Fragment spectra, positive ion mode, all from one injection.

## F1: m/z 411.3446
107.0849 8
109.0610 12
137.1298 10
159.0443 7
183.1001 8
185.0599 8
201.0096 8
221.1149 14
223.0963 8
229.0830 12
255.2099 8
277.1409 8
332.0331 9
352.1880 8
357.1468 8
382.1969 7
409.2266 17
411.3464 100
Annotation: Small ions: 107.0849 C8H11+. No formula scored well. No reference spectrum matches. tR 669 s.

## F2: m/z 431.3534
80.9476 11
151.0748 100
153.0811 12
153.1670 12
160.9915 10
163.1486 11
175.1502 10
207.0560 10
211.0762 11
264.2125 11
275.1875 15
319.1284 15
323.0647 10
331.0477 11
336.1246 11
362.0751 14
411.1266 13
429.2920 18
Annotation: Ion formula probably C28H47O3+. A better scan would help confirm this. Much of the strong signal is not assigned to this ion. tR 539 s.

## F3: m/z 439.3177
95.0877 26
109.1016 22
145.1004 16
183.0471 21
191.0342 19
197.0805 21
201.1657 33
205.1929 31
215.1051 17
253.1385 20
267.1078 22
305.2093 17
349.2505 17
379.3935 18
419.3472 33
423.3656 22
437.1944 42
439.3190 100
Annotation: Ion formula probably C27H44NaO3+. tR 650 s.

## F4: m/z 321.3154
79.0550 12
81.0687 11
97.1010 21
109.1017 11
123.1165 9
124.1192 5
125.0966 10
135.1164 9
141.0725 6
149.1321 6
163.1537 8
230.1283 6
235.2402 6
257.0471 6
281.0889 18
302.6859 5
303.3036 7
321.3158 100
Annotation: Ion formula probably C22H41O+. tR 675 s.

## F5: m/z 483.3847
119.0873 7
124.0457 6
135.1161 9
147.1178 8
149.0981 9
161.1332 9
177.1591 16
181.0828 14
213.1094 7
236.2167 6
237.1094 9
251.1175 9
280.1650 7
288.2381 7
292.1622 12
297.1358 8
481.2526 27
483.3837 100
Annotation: Small ions: 135.1161 C10H15+. No formula scored well. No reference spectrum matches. tR 712 s.

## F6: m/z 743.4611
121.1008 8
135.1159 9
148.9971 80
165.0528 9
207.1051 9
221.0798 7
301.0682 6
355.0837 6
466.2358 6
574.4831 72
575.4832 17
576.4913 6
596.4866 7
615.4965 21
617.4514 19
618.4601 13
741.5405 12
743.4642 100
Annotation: Likely formula C41H69O8P ([M+Na]+, ion C41H69NaO8P+). This ion alone may not settle the call. tR 749 s.
Annotated peaks: 121.1008 C9H13+ | 135.1159 C10H15+ | 148.9971 C2H7NaO4P+ | 165.0528 C7H10NaO3+ | 221.0798 C12H13O4+ | 575.4832 C40H63O2+ | 743.4642 C41H69NaO8P+ (precursor)

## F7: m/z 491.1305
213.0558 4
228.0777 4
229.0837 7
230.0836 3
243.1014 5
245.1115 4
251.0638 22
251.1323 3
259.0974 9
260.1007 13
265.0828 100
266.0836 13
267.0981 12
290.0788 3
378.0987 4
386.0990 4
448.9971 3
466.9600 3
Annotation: Ion formula probably C25H24NaO9+. tR 899 s.
Annotated peaks: 229.0837 C12H14NaO3+ | 243.1014 C15H15O3+ | 260.1007 C13H17NaO4+• | 265.0828 C15H14NaO3+ | 267.0981 C15H16NaO3+

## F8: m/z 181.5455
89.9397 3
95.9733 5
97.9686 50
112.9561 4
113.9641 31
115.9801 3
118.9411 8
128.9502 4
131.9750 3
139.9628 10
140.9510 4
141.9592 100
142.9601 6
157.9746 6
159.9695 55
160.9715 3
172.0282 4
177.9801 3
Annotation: Reads as inorganic or metal-containing ion. tR 898 s.

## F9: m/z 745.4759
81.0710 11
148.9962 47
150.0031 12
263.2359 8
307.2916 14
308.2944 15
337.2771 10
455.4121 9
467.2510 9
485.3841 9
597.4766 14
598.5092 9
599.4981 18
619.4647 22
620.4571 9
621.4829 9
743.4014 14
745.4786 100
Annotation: Ion formula probably C41H71NaO8P+. This ion alone may not settle the call. tR 612 s.

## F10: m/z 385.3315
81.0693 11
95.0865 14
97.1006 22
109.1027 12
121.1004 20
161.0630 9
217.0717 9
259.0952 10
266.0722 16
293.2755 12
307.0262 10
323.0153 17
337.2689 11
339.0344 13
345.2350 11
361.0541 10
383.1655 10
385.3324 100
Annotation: Ion formula probably C23H45O4+. tR 493 s.

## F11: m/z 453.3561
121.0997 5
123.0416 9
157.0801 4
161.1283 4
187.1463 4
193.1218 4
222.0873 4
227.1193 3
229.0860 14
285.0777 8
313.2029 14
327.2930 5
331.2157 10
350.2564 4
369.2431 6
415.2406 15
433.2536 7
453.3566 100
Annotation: Small ions: 161.1283 C7H17N2O2+. No formula scored well. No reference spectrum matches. tR 551 s.

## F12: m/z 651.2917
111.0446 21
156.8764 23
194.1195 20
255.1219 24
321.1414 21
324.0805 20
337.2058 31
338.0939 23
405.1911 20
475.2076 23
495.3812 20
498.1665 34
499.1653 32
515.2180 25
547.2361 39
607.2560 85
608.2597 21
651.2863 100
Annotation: Small ions: 111.0446 C6H7O2+. No formula scored well. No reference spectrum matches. tR 564 s.

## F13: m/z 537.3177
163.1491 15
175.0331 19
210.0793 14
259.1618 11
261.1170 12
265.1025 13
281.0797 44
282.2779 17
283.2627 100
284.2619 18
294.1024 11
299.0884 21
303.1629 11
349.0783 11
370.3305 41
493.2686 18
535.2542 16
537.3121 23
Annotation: Ion formula probably C31H46NaO6+. A better scan would help confirm this. tR 575 s.

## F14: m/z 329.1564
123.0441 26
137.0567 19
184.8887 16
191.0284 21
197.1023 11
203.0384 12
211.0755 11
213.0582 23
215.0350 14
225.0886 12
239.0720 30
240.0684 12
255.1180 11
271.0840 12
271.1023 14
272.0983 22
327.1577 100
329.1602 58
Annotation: Small ions: 123.0441 C7H7O2+. No formula scored well. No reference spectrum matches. tR 841 s.

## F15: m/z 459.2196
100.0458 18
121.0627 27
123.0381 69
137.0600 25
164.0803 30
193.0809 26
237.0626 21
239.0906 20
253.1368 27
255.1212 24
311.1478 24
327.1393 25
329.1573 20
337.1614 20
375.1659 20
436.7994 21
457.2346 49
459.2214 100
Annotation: Small ions: 137.0600 C8H9O2+. No formula scored well. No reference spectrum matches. tR 798 s.

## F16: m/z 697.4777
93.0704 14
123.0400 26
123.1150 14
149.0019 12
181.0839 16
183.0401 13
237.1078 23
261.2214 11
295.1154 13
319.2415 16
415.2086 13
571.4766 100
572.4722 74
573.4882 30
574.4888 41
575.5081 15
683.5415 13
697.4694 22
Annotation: Ion formula probably C39H70O8P+. A better scan would help confirm this. tR 781 s.

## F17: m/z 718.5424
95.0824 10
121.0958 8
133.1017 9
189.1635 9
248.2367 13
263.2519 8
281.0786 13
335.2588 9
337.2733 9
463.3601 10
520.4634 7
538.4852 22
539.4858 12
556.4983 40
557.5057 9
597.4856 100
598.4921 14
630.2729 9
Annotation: Small ions: 133.1017 C10H13+. No formula scored well. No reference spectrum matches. tR 639 s.

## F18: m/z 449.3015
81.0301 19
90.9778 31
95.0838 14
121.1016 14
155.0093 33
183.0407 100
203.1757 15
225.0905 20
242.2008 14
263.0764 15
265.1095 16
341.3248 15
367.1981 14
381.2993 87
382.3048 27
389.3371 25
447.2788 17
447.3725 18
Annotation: Small ions: 121.1016 C9H13+. No formula scored well. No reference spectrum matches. tR 614 s.

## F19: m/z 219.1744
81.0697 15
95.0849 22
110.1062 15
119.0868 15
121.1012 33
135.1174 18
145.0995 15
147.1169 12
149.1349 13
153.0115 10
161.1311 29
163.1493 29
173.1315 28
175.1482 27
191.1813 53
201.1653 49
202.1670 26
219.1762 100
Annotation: Mass differences fit C2H6O to 173.1315. Small ions: 173.1315 C13H17+, 147.1169 C11H15+, 121.1012 C9H13+, 95.0849 C7H11+, 81.0697 C6H9+. No formula scored well. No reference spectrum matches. tR 483 s.

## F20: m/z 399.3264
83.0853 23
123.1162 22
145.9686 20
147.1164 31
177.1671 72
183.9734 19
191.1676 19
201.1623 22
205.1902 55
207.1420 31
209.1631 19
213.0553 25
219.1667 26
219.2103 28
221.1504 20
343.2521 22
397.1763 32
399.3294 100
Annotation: Small ions: 147.1164 C11H15+, 123.1162 C9H15+, 83.0853 C6H11+. No formula scored well. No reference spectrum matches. tR 587 s.

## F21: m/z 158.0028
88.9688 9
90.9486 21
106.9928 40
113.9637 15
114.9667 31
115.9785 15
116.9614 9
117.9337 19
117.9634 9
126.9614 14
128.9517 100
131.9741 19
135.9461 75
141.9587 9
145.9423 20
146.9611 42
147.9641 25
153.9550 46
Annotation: Reads as inorganic or metal-containing ion. tR 898 s.

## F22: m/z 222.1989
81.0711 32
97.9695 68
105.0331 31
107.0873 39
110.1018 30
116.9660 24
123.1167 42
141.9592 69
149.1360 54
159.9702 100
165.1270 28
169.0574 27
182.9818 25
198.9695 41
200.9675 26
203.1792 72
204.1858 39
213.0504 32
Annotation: No formula scored well. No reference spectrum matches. tR 898 s.

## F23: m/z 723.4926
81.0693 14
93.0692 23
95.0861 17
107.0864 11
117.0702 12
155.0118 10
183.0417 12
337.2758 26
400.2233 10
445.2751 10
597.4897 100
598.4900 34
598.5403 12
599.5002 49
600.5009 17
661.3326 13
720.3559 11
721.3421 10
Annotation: Ion formula probably C41H72O8P+. A better scan would help confirm this. tR 589 s.
Annotated peaks: 81.0693 C6H9+ | 93.0692 C7H9+ | 95.0861 C7H11+ | 107.0864 C8H11+ | 117.0702 C9H9+ | 183.0417 C5H12O5P+ | 597.4897 C39H65O4+ | 599.5002 C39H67O4+
Chance of each structure for C41H71O8P [M+H]+: CCC=CCC=CCC=CCC=CCCCCC(=O)OC(COC(=O)CCCCCCCC=CCCCCCCCC)COP(=O)(O)OCC (0.09) | CCC=CCC=CCC=CCCCCCCCC(=O)OC(COC(=O)CCCCCCCC=CCC=CCCCCC)COP(=O)(O)OCC (0.09) | CCC=CCC=CCC=CCC=CCCCCCCCCC(=O)OC(COC(=O)CCCCCCCC=CCCCC)COP(=O)(O)OCC (0.05) | CCC=CCC=CCC=CCCCCCCCCCC(=O)OC(COC(=O)CCCCCCCC=CCC=CCCC)COP(=O)(O)OCC (0.04) | CCC=CCC=CCC=CCC=CCCCCCCC(=O)OC(COC(=O)CCCCCCCC=CCCCCCC)COP(=O)(O)OCC (0.03) | none of these (0.70)

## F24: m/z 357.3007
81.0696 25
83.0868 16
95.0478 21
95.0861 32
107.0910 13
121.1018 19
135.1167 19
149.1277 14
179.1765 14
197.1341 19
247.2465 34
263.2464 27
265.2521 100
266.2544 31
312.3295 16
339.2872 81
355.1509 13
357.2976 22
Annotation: A weak lead: MG 18:1, C21H40O4, [M+H]+. tR 569 s.

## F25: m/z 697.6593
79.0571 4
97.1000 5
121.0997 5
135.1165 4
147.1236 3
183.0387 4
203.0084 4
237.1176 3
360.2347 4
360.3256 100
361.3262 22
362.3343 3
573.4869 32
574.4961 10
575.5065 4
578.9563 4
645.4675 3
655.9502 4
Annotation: Ion formula C44H86N2NaO2+; adduct and structure open. A better scan would help confirm this. tR 677 s.
Annotated peaks: 135.1165 C10H15+ | 360.3256 C24H42NO+

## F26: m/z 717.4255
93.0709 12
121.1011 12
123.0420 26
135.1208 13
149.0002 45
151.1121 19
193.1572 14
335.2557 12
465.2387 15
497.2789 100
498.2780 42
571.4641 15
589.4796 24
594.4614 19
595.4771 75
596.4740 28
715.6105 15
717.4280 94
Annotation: Small ions: 151.1121 C10H15O+, 121.1011 C9H13+. No formula scored well. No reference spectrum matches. tR 778 s.

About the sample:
Organism: Citrus sinensis
MS platform: maXis 4G
Preparation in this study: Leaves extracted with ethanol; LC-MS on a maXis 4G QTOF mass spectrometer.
Method: maXis 4G LC-MS
Extract: ethanol
Material: leaf
Data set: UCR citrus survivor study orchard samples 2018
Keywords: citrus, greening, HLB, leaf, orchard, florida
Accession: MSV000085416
